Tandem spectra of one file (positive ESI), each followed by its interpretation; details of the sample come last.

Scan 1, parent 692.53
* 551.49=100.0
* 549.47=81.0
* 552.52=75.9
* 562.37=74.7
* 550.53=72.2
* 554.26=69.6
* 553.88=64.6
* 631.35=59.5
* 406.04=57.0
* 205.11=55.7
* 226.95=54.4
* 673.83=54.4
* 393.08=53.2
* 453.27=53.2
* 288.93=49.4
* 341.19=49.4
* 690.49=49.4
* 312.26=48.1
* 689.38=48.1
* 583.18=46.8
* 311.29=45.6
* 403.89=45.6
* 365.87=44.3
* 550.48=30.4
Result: Likely inorganic or metal-containing ion. A better scan would help confirm this. (p = 0.51). Observed at 492 s.

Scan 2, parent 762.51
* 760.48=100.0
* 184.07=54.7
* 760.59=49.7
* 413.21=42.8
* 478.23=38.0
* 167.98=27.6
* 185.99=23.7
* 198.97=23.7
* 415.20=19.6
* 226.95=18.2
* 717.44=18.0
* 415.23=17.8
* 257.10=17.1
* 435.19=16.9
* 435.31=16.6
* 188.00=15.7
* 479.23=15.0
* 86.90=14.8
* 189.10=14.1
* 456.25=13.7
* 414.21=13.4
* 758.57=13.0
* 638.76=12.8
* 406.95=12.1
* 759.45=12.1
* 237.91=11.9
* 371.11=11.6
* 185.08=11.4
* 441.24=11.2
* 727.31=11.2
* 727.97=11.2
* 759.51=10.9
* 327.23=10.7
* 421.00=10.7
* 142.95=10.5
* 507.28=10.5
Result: Best ion formula, uncertain: C43H73NO8P+. Observed at 641 s.

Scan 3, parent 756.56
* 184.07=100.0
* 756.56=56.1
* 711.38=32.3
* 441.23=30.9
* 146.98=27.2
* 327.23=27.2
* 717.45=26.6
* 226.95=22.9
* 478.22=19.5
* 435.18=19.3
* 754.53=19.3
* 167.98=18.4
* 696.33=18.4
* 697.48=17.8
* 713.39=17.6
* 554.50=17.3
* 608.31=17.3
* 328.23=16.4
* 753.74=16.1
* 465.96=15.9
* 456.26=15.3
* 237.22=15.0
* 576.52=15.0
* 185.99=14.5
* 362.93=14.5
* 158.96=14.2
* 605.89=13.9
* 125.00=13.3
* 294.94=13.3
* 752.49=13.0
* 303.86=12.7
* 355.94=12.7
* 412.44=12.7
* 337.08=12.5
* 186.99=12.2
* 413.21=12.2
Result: Best ion formula, uncertain: C42H79NO8P+. Observed at 641 s.

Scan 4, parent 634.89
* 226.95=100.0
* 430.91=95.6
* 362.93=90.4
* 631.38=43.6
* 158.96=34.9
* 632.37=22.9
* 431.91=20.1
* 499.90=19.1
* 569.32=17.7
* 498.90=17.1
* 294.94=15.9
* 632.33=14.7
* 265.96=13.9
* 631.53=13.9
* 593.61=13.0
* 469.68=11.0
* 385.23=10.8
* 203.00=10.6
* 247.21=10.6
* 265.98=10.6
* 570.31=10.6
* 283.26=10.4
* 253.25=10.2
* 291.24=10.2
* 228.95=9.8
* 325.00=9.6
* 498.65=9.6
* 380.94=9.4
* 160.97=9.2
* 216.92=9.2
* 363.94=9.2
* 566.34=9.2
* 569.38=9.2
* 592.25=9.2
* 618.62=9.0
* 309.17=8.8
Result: Likely inorganic or metal-containing ion. (p = 0.65). Observed at 735 s.

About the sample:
Sample origin: Pseudomonas
Mass spectrometer: maXis
Study design: Pseudomonas isolates from human cystic fibrosis lungs were cultured and extracted with ethyl acetate or methanol for metabolomics. Controls are solvent or medium blanks. The design compares extraction solvents across isolates.
Preparation in this study: Bacterial cultures extracted with ethyl acetate or methanol; LC-MS on a maXis qTOF.
Extract: ethyl acetate
Project: Pseudomonas Isolates HumanLung CF
